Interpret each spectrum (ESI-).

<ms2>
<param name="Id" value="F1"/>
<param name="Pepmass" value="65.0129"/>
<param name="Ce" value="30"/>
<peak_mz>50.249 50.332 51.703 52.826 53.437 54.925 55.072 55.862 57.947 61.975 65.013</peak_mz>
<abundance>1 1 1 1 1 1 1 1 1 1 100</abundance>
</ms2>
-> Likely inorganic or metal-containing ion. (p = 0.65). RT 275 s.

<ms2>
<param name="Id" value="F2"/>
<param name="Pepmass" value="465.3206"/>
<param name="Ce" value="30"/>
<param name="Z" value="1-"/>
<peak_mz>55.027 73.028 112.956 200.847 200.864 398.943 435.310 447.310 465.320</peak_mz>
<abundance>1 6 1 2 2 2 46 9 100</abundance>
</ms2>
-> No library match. Candidate ion formulas, none certain: C28H41N4O2- 0.19. RT 242 s.

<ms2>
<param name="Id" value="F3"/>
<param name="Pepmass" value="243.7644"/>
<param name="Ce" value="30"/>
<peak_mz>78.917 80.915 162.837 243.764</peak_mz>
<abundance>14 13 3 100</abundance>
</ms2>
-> Likely inorganic or metal-containing ion. A better scan would help confirm this. (p = 0.78). RT 275 s.

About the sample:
Source: Homo sapiens
Acquired on: Thermo Q Exactive Plus Orbitrap
Study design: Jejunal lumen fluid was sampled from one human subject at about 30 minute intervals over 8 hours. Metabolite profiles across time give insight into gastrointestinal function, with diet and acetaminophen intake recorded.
Material: jejunum lumen supernatant
Time: time point 12
Method: HILIC, negative mode
Sample: factor: Time point 12
Project: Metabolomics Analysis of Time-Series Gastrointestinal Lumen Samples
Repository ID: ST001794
